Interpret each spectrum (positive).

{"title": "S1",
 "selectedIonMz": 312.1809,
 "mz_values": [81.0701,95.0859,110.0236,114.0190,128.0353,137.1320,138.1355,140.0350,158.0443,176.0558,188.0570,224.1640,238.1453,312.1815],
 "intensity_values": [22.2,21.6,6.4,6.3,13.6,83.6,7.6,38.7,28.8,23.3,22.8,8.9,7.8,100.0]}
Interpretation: C16H26NO5+; most likely C16H25NO5 as [M+H]+. No structure assigned. tR 232 s.
Peak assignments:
81.0701 = C6H9+
95.0859 = C7H11+
110.0236 = C5H4NO2+
114.0190 = C4H4NO3+
128.0353 = C5H6NO3+
137.1320 = C10H17+
140.0350 = C6H6NO3+
158.0443 = C6H8NO4+
176.0558 = C6H10NO5+
224.1640 = C13H22NO2+ loss of C3H4O3
312.1815 = precursor

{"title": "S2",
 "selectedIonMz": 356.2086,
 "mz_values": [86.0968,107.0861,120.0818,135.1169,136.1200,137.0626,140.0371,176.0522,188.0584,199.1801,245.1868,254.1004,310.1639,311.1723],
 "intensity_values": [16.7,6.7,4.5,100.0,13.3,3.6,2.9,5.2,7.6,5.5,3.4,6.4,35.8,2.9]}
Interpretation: Best ion formula, uncertain: C18H30NO6+. tR 237 s.
Peak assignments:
86.0968 = C5H12N+
107.0861 = C8H11+
120.0818 = C8H10N+
135.1169 = C10H15+
310.1639 = C16H24NO5+ loss of C2H6O

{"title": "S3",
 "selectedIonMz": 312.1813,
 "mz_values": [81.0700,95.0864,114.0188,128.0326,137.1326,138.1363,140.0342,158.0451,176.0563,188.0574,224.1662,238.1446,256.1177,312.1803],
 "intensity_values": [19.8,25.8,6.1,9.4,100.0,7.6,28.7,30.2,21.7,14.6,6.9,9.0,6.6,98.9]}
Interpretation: C16H26NO5+; most likely C16H25NO5 as [M+H]+. No structure assigned. tR 239 s.
Peak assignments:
81.0700 = C6H9+
95.0864 = C7H11+
114.0188 = C4H4NO3+
137.1326 = C10H17+
140.0342 = C6H6NO3+
158.0451 = C6H8NO4+
176.0563 = C6H10NO5+
238.1446 = C13H20NO3+ loss of C3H6O2
256.1177 = C12H18NO5+ loss of C4H8
312.1803 = precursor

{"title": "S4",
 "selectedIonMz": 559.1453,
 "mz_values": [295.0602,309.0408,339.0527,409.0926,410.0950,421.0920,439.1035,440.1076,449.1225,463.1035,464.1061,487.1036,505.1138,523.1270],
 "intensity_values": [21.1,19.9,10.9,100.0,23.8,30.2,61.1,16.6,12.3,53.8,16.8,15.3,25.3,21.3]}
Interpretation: Best ion formula, uncertain: C27H27O13+. Another ion of the same compound would help confirm this. tR 250 s.
Peak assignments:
295.0602 = C17H11O5+
309.0408 = C17H9O6+
409.0926 = C22H17O8+
421.0920 = C23H17O8+
439.1035 = C23H19O9+
449.1225 = C25H21O8+
463.1035 = C25H19O9+ loss of C2H8O4
487.1036 = C27H19O9+ loss of H8O4
505.1138 = C27H21O10+ loss of 3 H2O

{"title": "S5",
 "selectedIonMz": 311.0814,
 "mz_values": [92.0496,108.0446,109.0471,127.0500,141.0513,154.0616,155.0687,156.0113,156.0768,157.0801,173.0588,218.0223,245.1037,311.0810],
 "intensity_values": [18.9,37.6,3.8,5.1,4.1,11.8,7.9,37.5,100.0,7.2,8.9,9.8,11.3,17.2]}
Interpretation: [M+H]+ of C12H14N4O4S, probably Sulfadimethoxine, COc1cc(NS(=O)(=O)c2ccc(N)cc2)nc(OC)n1. Class: Benzene and substituted derivatives. tR 263 s.
Chance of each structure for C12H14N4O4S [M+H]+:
Sulfadimethoxine, COc1cc(NS(=O)(=O)c2ccc(N)cc2)nc(OC)n1 0.79
sulphamoprine, COc1cc(OC)nc(NS(=O)(=O)c2ccc(N)cc2)n1 0.09
Sulfadoxine, COc1ncnc(NS(=O)(=O)c2ccc(N)cc2)c1OC 0.05
none of these 0.07
Peak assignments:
92.0496 = C6H6N+ (*c1ccc(N)cc1)
108.0446 = C6H6NO+
127.0500 = C5H7N2O2+
154.0616 = C6H8N3O2+ (*Nc1cc(OC)nc(OC)n1)
156.0113 = C6H6NO2S+ (*S(=O)(=O)c1ccc(N)cc1)
156.0768 = C6H10N3O2+ (*Nc1cc(OC)nc(OC)n1)
218.0223 = C6H8N3O4S+ (*S(=O)(=O)Nc1cc(OC)nc(OC)n1)
245.1037 = C12H13N4O2+ loss of H2O2S
311.0810 = precursor

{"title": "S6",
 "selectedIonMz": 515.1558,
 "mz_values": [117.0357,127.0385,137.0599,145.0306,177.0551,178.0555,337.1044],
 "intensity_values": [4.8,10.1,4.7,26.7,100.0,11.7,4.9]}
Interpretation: C26H27O11+; most likely C26H26O11 as [M+H]+. No structure assigned. Class: Cinnamic acids and derivatives. tR 308 s.
Chance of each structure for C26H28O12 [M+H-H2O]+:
COc1cc(C=CC(=O)OC2C(O)C(O)C(O)C(OC(=O)C=Cc3ccc(O)c(OC)c3)C2O)ccc1O 0.09
COc1cc(C=CC(=O)OC2C(O)C(O)C(OC(=O)C=Cc3ccc(O)c(OC)c3)C(O)C2O)ccc1O 0.06
none of these 0.85
Peak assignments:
127.0385 = C6H7O3+
137.0599 = C8H9O2+
177.0551 = C10H9O3+

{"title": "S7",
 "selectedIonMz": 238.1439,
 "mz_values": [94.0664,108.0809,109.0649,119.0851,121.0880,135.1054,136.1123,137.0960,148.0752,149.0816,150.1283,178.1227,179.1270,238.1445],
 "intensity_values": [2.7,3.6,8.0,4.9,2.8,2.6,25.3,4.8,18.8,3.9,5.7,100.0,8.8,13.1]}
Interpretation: C13H20NO3+; most likely C13H19NO3 as [M+H]+. No structure assigned. tR 326 s.
Peak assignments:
109.0649 = C7H9O+
119.0851 = C9H11+
136.1123 = C9H14N+
137.0960 = C9H13O+
148.0752 = C9H10NO+ loss of C4H10O2
150.1283 = C10H16N+ loss of C3H4O3
178.1227 = C11H16NO+ loss of C2H4O2
238.1445 = precursor

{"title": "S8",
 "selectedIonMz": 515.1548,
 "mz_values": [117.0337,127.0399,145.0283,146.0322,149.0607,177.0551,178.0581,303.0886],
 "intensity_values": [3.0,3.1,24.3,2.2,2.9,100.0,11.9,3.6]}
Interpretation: C26H27O11+; most likely C26H26O11 as [M+H]+. No structure assigned. Class: Cinnamic acids and derivatives. tR 326 s.
Chance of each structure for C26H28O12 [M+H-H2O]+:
COc1cc(C=CC(=O)OC2C(O)C(O)C(O)C(OC(=O)C=Cc3ccc(O)c(OC)c3)C2O)ccc1O 0.09
COc1cc(C=CC(=O)OC2C(O)C(O)C(OC(=O)C=Cc3ccc(O)c(OC)c3)C(O)C2O)ccc1O 0.06
none of these 0.85
Peak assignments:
145.0283 = C9H5O2+
177.0551 = C10H9O3+

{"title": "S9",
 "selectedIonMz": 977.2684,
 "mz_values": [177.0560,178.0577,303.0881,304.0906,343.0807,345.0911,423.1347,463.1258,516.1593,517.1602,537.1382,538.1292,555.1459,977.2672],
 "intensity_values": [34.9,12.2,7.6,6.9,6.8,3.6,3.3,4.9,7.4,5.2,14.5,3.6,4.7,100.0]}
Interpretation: Composition C46H50NaO22+; not identified further. Another ion of the same compound would help confirm this. tR 326 s.

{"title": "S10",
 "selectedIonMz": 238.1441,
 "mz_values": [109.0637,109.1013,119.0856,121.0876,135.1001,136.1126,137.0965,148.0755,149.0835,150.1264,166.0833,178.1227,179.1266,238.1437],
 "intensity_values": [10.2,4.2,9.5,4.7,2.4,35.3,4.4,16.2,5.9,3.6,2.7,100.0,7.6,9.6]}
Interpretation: C13H20NO3+; most likely C13H19NO3 as [M+H]+. No structure assigned. tR 327 s.
Peak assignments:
109.1013 = C8H13+
119.0856 = C9H11+
136.1126 = C9H14N+
137.0965 = C9H13O+
148.0755 = C9H10NO+ loss of C4H10O2
178.1227 = C11H16NO+ loss of C2H4O2
238.1437 = precursor

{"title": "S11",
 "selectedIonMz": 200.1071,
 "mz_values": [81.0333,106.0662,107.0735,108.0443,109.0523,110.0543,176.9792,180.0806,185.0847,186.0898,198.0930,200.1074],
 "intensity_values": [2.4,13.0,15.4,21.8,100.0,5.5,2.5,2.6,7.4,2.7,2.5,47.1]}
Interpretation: [M+H]+ of C13H13NO; a weak lead is 3-(4-methylanilino)phenol, Cc1ccc(Nc2cccc(O)c2)cc1 or something close to it. Class: Benzene and substituted derivatives. tR 335 s.
Peak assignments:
106.0662 = C7H8N+ loss of C6H6O
107.0735 = C7H9N+•
108.0443 = C6H6NO+ loss of C7H8
109.0523 = C6H7NO+•
200.1074 = precursor

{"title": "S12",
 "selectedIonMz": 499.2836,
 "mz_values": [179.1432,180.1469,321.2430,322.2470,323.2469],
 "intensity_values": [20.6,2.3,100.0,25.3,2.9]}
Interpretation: Ranked ion formulas (unconfirmed): C25H43N2O6S+ 0.44. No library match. tR 349 s.

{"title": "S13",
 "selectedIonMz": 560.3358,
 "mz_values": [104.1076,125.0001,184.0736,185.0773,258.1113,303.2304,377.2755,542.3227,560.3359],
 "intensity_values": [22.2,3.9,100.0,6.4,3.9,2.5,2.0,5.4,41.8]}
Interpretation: C28H51NO8P+; most likely C28H50NO8P as [M+H]+. No structure assigned. Class: Glycerophospholipids. tR 350 s.
Peak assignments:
104.1076 = C5H14NO+
184.0736 = C5H15NO4P+
542.3227 = C28H49NO7P+ loss of H2O
560.3359 = precursor

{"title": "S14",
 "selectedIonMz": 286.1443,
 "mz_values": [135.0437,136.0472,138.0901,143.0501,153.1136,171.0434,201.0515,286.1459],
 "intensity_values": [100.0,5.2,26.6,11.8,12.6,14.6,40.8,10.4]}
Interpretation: Composition C17H20NO3+; not identified further. This scan alone may not settle the call. tR 357 s.
Peak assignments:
135.0437 = C8H7O2+
143.0501 = C10H7O+
171.0434 = C11H7O2+
286.1459 = precursor

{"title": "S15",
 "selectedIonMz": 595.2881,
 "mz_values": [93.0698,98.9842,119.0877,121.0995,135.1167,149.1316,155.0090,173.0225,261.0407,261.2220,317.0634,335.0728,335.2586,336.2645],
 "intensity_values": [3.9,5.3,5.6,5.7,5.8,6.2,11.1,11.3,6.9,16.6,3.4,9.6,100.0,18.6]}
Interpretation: Probably LPI 18:3, C27H47O12P, as [M+H]+. tR 380 s.
Peak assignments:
98.9842 = H4O4P+
135.1167 = C10H15+
149.1316 = C11H17+
261.2220 = C18H29O+
335.0728 = C9H20O11P+
335.2586 = C21H35O3+

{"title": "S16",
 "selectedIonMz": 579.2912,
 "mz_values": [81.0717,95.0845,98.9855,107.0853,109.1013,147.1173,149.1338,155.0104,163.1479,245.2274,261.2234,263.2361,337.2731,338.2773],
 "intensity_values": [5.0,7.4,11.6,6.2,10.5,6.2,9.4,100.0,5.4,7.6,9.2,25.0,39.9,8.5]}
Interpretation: Best ion formula, uncertain: C27H48O11P+. tR 389 s.
Peak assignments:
107.0853 = C8H11+
109.1013 = C8H13+
147.1173 = C11H15+
155.0104 = C3H8O5P+
163.1479 = C12H19+
245.2274 = C18H29+
263.2361 = C18H31O+
337.2731 = C21H37O3+

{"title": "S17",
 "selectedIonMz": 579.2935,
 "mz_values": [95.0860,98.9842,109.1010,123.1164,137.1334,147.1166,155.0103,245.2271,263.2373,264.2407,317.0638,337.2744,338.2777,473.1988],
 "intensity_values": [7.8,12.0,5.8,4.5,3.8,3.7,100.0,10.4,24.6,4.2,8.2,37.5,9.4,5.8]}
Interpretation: Best ion formula, uncertain: C27H48O11P+. Class: Glycerophospholipids. tR 395 s.
Peak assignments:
95.0860 = C7H11+
98.9842 = H4O4P+
109.1010 = C8H13+
123.1164 = C9H15+
155.0103 = C3H8O5P+
245.2271 = C18H29+
263.2373 = C18H31O+
317.0638 = C9H18O10P+
337.2744 = C21H37O3+

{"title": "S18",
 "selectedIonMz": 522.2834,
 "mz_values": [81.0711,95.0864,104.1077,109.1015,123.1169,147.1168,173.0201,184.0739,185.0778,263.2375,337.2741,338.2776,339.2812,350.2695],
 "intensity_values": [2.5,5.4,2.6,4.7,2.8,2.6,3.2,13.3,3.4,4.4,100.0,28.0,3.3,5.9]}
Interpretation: Tentatively the lipid LPS 18:2 (C24H44NO9P, [M+H]+). tR 395 s.
Peak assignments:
95.0864 = C7H11+
109.1015 = C8H13+
184.0739 = C5H15NO4P+
263.2375 = C18H31O+
337.2741 = C21H37O3+
350.2695 = C21H36NO3+

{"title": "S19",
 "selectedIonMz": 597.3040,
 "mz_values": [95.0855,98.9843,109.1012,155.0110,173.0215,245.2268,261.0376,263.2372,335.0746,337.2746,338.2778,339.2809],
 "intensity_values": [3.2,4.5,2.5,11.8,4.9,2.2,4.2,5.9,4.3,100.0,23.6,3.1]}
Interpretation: Tentatively the lipid LPI 18:2 (C27H49O12P, [M+H]+). tR 396 s.
Peak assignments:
98.9843 = H4O4P+
155.0110 = C3H8O5P+
173.0215 = C3H10O6P+
261.0376 = C6H14O9P+
263.2372 = C18H31O+
335.0746 = C9H20O11P+
337.2746 = C21H37O3+

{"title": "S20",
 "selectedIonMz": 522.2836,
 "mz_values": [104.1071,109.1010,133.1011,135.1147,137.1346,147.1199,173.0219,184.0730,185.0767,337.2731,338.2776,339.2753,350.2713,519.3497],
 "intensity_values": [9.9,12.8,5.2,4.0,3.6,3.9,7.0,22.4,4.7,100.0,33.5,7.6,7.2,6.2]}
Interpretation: Tentatively the lipid LPS 18:2 (C24H44NO9P, [M+H]+). tR 397 s.
Peak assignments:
104.1071 = C5H14NO+
109.1010 = C8H13+
133.1011 = C10H13+
173.0219 = C3H10O6P+
184.0730 = C5H15NO4P+
337.2731 = C21H37O3+

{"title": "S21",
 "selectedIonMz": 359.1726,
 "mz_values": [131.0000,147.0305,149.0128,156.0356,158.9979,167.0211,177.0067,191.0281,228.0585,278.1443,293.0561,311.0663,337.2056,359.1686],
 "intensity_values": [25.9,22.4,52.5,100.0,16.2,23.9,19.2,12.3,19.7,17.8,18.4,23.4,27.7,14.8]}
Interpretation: Best ion formula, uncertain: C21H24N2NaO2+. Another ion of the same compound would help confirm this. Some main peaks are unassigned, so the spectrum may be mixed. tR 399 s.

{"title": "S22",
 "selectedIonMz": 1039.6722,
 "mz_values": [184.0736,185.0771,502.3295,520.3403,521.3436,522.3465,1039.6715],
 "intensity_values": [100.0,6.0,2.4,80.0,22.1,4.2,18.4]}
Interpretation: Best ion formula, uncertain: C52H101N2O14P2+. tR 404 s.

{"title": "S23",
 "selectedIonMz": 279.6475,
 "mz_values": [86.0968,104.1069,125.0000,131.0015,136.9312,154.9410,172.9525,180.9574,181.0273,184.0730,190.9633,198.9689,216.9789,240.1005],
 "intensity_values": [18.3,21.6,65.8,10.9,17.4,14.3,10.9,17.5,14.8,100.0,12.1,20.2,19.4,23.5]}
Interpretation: Likely inorganic or metal-containing ion. This scan alone may not settle the call. tR 404 s.

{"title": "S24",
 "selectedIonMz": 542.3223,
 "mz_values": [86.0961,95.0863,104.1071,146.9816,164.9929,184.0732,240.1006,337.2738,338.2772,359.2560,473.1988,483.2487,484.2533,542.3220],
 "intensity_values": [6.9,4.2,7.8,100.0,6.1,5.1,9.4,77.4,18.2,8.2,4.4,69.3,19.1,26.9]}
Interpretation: C26H50NNaO7P+; most likely C26H50NO7P as [M+Na]+. No structure assigned. Class: Glycerophospholipids. tR 405 s.
Peak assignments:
86.0961 = C5H12N+
95.0863 = C7H11+
104.1071 = C5H14NO+
146.9816 = C2H5NaO4P+
164.9929 = C2H7NaO5P+
337.2738 = C21H37O3+
359.2560 = C21H36NaO3+
483.2487 = C23H41NaO7P+ loss of C3H9N

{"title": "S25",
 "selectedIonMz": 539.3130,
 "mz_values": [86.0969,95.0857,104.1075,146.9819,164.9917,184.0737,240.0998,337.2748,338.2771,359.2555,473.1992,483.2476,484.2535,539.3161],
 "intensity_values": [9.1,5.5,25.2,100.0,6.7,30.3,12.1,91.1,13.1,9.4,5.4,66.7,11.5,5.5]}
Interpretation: Low-mass fragments fit 104.1075 C5H14NO+, 95.0857 C7H11+, 86.0969 C5H12N+. No formula scored well. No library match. tR 405 s.

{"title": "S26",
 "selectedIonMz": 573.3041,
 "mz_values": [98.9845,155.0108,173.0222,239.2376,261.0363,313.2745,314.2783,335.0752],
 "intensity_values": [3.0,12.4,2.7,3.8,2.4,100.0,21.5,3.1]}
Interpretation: Probably LPI 16:0, C25H49O12P, as [M+H]+. tR 408 s.
Peak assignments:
155.0108 = C3H8O5P+
313.2745 = C19H37O3+

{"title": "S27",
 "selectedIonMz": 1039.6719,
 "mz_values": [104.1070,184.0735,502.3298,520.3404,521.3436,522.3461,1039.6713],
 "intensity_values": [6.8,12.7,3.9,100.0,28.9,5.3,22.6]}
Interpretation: Best ion formula, uncertain: C52H101N2O14P2+. This scan alone may not settle the call. Some main peaks are unassigned, so the spectrum may be mixed. tR 409 s.

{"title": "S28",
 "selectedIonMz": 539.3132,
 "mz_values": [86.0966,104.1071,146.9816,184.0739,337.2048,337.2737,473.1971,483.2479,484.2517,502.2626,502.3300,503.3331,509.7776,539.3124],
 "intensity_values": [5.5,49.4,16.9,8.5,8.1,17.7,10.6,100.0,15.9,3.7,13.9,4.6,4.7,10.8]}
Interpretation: Best ion formula, uncertain: C27H49NaO7P+. Another ion of the same compound would help confirm this. tR 411 s.
Peak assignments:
146.9816 = C2H5NaO4P+
337.2737 = C21H37O3+
483.2479 = C23H41NaO7P+ loss of C4H8

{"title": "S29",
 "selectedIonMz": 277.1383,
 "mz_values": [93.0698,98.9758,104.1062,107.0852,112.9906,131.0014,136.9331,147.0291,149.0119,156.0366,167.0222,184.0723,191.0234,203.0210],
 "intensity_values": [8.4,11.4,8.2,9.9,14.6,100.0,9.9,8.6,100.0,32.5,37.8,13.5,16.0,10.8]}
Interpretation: Low-mass fragments fit 147.0291 C5H7O5+, 107.0852 C8H11+, 93.0698 C7H9+. No formula scored well. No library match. tR 412 s.

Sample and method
Source given for the study: food metagenome
Instrument: maXis
Preparation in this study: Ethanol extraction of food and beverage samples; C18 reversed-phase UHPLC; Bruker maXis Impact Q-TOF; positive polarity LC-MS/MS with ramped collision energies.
Material: food and beverage
Extract: ethanol
Method: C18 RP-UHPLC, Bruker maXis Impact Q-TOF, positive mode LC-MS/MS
Study: Global Foodomics dataset 3500
Keywords: food
